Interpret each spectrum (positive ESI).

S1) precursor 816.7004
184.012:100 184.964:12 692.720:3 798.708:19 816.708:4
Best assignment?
Ion formula probably C47H96N2O6P+. What was isolated is the M+1 isotope of that ion. Retention time: 3870 s.

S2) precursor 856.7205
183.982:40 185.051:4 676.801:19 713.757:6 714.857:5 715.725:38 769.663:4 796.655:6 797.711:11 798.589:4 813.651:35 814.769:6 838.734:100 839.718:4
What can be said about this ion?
Ion formula probably C50H98NO9+. This scan alone may not settle the call. Much of the strong signal is not assigned to this ion. Retention time: 3870 s.

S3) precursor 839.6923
146.982:38[C2H5NaO4P+] 184.074:17 280.300:22[C19H38N+] 281.304:14 292.300:100[C20H38N+] 293.304:72 294.307:5 310.311:9[C20H40NO+] 311.314:7 634.651:10[C42H84NO2+] 656.633:44 657.636:14 659.654:4 780.625:6[C44H88NNaO6P+]
What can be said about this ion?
A weak lead: SM 42:0;O2, C47H97N2O6P, [M+Na]+. Estimated probability 0.59. Retention time: 3867 s.

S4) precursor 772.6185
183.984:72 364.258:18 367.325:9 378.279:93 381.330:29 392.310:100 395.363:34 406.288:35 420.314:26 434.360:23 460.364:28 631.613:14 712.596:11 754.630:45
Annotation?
Ion formula probably C44H87NO7P+. Retention time: 3843 s.

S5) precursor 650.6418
266.284:16[C18H36N+] 268.300:15[C18H38N+] 284.295:32[C18H38NO+] 302.305:7[C18H40NO2+] 614.623:6[C42H80NO+] 632.634:100[C42H82NO2+]
What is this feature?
A weak lead: Cer 42:1;O2, C42H83NO3, [M+H]+. Estimated probability 0.67. Retention time: 3864 s.

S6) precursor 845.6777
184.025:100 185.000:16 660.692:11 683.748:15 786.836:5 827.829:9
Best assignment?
A weak lead: PC 40:1, C48H94NO8P, [M+H]+. What was isolated is the M+1 isotope of that ion. Estimated probability 0.55. Retention time: 3867 s.

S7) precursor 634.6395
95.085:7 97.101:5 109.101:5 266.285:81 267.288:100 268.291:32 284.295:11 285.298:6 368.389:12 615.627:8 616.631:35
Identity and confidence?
Ion formula probably C42H82NO2+. What was isolated is the M+2 isotope of that ion. Retention time: 3852 s.

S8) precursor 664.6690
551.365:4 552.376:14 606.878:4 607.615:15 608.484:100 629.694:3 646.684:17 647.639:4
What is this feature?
Likely inorganic or metal-containing ion. This scan alone may not settle the call. Estimated probability 0.78. Retention time: 3850 s.

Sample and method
Source: Homo sapiens
MS platform: LTQ Orbitrap Velos
Sample metadata: method: lipidomics, positive mode; time: 0 hours; material: Calu-3 2B4 cells; treatment: icMERS-CoV infection
Study: Human Calu-3 cell lipidome response to an icMERS coronavirus
Accession: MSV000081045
